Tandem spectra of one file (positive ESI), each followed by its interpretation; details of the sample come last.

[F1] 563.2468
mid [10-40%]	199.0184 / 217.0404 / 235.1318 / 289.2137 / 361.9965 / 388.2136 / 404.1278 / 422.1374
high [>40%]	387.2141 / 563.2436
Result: Best ion formula, uncertain: C27H40NaO11+. A better scan would help confirm this. tR 4.3 min.

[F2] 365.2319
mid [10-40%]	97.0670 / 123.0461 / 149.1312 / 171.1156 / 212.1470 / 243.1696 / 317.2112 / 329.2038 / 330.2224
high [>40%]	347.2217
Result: C21H33O5+; most likely C21H32O5 as [M+H]+. No structure assigned. Much of the strong signal is not assigned to this ion. tR 4.3 min.

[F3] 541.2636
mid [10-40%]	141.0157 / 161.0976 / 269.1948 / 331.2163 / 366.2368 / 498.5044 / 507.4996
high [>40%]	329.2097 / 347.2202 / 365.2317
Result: Best ion formula, uncertain: C27H41O11+. A better scan would help confirm this. tR 4.3 min.

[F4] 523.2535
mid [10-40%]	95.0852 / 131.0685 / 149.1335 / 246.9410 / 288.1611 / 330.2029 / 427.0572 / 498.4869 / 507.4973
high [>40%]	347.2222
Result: Best ion formula, uncertain: C27H39O10+. A better scan would help confirm this. Much of the strong signal is not assigned to this ion. tR 4.3 min.

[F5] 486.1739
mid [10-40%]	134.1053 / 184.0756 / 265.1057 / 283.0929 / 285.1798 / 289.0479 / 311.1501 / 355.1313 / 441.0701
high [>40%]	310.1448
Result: Best ion formula, uncertain: C23H29NNaO9+. Another ion of the same compound would help confirm this. tR 4.3 min.

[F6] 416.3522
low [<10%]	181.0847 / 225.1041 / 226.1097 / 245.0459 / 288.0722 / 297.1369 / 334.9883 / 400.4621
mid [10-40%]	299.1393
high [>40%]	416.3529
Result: Best ion formula, uncertain: C27H46NO2+. A better scan would help confirm this. tR 4.4 min.

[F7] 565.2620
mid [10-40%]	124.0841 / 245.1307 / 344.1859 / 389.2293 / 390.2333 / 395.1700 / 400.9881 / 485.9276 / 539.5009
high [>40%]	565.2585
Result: Best ion formula, uncertain: C27H42NaO11+. Another ion of the same compound would help confirm this. tR 4.4 min.

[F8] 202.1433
low [<10%]	77.0066 / 159.9502
mid [10-40%]	95.0859 [C7H11+] / 115.1318 / 141.9580 / 177.0106 / 202.1429 [C10H20NO3+ (precursor)]
high [>40%]	114.1273 [C7H16N+ loss of C3H4O3] / 156.1365 / 160.1329 [C8H18NO2+ loss of C2H2O]
Result: C10H20NO3+; most likely C10H19NO3 as [M+H]+. No structure assigned. A better scan would help confirm this. tR 4.4 min.
Chance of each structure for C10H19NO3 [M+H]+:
  N-Acetylaminooctanoic acid, CCCCCCC(NC(C)=O)C(=O)O (34%)
  2-acetamido-3-methyl-2-propan-2-ylbutanoic acid, CC(=O)NC(C(=O)O)(C(C)C)C(C)C (4%)
  none of these (62%)

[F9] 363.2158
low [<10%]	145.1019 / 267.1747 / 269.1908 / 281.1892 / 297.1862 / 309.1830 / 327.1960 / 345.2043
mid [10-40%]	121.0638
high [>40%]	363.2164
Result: [M+H]+ of C21H30O5; probably Hydrocortisone, CC12CCC(=O)C=C1CCC1C2C(O)CC2(C)C1CCC2(O)C(=O)CO or a near isomer. tR 4.4 min.

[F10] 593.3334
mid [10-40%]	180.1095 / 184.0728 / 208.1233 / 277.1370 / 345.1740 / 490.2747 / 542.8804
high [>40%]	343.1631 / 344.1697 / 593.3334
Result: Ion formula C33H45N4O6+; adduct and structure open. A better scan would help confirm this. tR 4.5 min.

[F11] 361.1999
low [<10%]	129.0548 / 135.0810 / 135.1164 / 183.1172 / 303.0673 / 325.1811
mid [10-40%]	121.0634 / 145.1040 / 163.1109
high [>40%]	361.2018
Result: Ion formula C21H29O5+; adduct and structure open. tR 4.5 min.

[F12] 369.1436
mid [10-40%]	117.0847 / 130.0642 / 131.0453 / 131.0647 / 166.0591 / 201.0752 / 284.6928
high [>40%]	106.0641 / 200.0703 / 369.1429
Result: Best ion formula, uncertain: C20H21N2O5+. A better scan would help confirm this. tR 4.5 min.

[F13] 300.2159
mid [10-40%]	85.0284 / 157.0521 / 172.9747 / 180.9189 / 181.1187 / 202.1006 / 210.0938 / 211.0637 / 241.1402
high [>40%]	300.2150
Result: Ion formula C16H30NO4+; adduct and structure open. A better scan would help confirm this. Much of the strong signal is not assigned to this ion. tR 4.5 min.

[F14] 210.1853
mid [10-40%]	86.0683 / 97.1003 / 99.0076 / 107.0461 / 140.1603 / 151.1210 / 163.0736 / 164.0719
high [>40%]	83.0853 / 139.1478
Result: Best ion formula, uncertain: C13H24NO+. Much of the strong signal is not assigned to this ion. tR 4.5 min.

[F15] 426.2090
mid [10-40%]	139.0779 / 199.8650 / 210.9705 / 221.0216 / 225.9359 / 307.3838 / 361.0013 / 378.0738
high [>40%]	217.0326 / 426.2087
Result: Best ion formula, uncertain: C19H33NNaO8+. A better scan would help confirm this. tR 4.5 min.

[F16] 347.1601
mid [10-40%]	174.0892 / 212.0851 / 231.1139 / 232.1147 / 233.1268 / 330.1581
high [>40%]	191.0809 [C10H11N2O2+] / 216.1011 [C13H14NO2+] / 329.1495 [C18H21N2O4+ loss of H2O] / 347.1581 [C18H23N2O5+ (precursor)]
Result: Best ion formula, uncertain: C18H23N2O5+. tR 4.6 min.

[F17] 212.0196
low [<10%]	84.9580 / 124.0185 / 144.9609 / 156.1068 / 180.1145 / 195.0084 / 201.0676
mid [10-40%]	167.9924 [C7H6NS2+ loss of C2H4O] / 194.0083 [C9H8NS2+ loss of H2O]
high [>40%]	212.0203 [C9H10NOS2+ (precursor)]
Result: Best ion formula, uncertain: C9H10NOS2+. tR 4.6 min.
Chance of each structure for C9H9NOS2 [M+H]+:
  2-(1,3-benzothiazol-2-ylsulfanyl)ethanol, OCCSc1nc2ccccc2s1 (43%)
  none of these (57%)

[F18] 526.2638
low [<10%]	102.0907 [C5H12NO+] / 163.0513 / 272.2106 / 287.1013 / 319.2187 / 349.2919 / 392.8983
mid [10-40%]	255.2072 / 351.2369
high [>40%]	350.2325 [C20H32NO4+]
Result: Best ion formula, uncertain: C26H40NO10+. A better scan would help confirm this. tR 4.6 min.

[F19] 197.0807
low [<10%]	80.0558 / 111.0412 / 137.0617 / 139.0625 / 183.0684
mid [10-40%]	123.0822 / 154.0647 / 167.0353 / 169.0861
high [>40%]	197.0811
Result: Best ion formula, uncertain: C10H13O4+. tR 4.7 min.

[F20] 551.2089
low [<10%]	100.0791 / 133.0974 / 197.0783 [C8H14NaO4+] / 250.9075 / 253.0196 / 301.0135 / 526.9874
mid [10-40%]	376.1751 / 551.2078 [C25H36NaO12+ (precursor)]
high [>40%]	375.1803 [C21H27O6+]
Result: Best ion formula, uncertain: C25H36NaO12+. A better scan would help confirm this. tR 4.7 min.

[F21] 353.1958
mid [10-40%]	145.0983 / 181.0818 / 182.0548 / 219.1297 / 235.1291 / 290.0437 / 304.1671 [C18H24O4+•] / 326.2178 / 335.1827
high [>40%]	197.0801 [C10H13O4+]
Result: Best ion formula, uncertain: C19H29O6+. tR 4.7 min.

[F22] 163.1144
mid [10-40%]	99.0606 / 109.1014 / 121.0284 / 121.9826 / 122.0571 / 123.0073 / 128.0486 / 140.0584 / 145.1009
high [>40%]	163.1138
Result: Best ion formula, uncertain: C8H19OS+. A better scan would help confirm this. Much of the strong signal is not assigned to this ion. tR 4.8 min.

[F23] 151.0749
low [<10%]	105.0700 [C8H9+ loss of CH2O2] / 107.0132 / 110.9714 / 115.0234 / 115.0869 / 119.0436 / 133.0627
mid [10-40%]	91.0535 [C7H7+ loss of C2H4O2]
high [>40%]	107.0854 [C8H11+ loss of CO2] / 151.0736 [C9H11O2+ (precursor)]
Result: C9H11O2+; most likely C9H10O2 as [M+H]+. No structure assigned. A better scan would help confirm this. tR 4.8 min.
Chance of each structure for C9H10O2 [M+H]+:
  3,4-Dimethylbenzoic acid, Cc1ccc(C(=O)O)cc1C (21%)
  Hydrocinnamic acid, O=C(O)CCc1ccccc1 (8%)
  3,5-dimethylbenzoic acid, Cc1cc(C)cc(C(=O)O)c1 (7%)
  2,3-dimethylbenzoic acid, Cc1cccc(C(=O)O)c1C (6%)
  2,4-dimethylbenzoic acid, Cc1ccc(C(=O)O)c(C)c1 (5%)
  none of these (53%)

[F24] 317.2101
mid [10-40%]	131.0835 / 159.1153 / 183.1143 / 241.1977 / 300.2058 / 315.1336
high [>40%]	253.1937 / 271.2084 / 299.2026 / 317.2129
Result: Best ion formula, uncertain: C20H29O3+. tR 4.8 min.

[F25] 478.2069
low [<10%]	133.0856 [C6H13O3+] / 304.1759 / 391.1975 / 400.3449 / 478.2087 [C24H32NO9+ (precursor)]
mid [10-40%]	123.0424 / 303.1768 / 437.1845 / 438.1793
high [>40%]	302.1736 [C18H24NO3+]
Result: Best ion formula, uncertain: C24H32NO9+. tR 4.8 min.

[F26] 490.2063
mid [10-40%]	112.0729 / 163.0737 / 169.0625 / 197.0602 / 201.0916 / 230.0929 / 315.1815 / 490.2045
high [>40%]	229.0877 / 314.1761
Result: Best ion formula, uncertain: C25H32NO9+. A better scan would help confirm this. tR 4.9 min.

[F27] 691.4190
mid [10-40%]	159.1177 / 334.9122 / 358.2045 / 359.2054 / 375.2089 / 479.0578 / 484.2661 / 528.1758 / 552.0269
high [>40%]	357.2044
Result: Best ion formula, uncertain: C40H60NaO8+. A better scan would help confirm this. Much of the strong signal is not assigned to this ion. tR 4.9 min.

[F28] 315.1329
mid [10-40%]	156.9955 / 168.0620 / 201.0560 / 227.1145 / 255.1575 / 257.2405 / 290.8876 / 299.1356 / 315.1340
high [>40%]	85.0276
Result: Ion formula C17H19N2O4+; adduct and structure open. A better scan would help confirm this. tR 4.9 min.

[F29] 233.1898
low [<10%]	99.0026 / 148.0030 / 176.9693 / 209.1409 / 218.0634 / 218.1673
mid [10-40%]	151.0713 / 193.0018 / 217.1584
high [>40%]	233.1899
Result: Best ion formula, uncertain: C16H25O+. A better scan would help confirm this. tR 4.9 min.

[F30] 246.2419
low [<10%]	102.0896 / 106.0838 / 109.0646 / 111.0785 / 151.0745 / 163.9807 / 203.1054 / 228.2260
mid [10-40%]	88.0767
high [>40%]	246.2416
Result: Best ion formula, uncertain: C14H32NO2+. A better scan would help confirm this. tR 5.0 min.

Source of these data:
Sample origin: Homo sapiens
Acquired on: maXis 4G
Preparation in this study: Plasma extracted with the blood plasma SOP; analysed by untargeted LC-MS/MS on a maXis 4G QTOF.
Material: blood plasma
Clinical group: healthy
Project: Nobel twin study blood plasma
Accession: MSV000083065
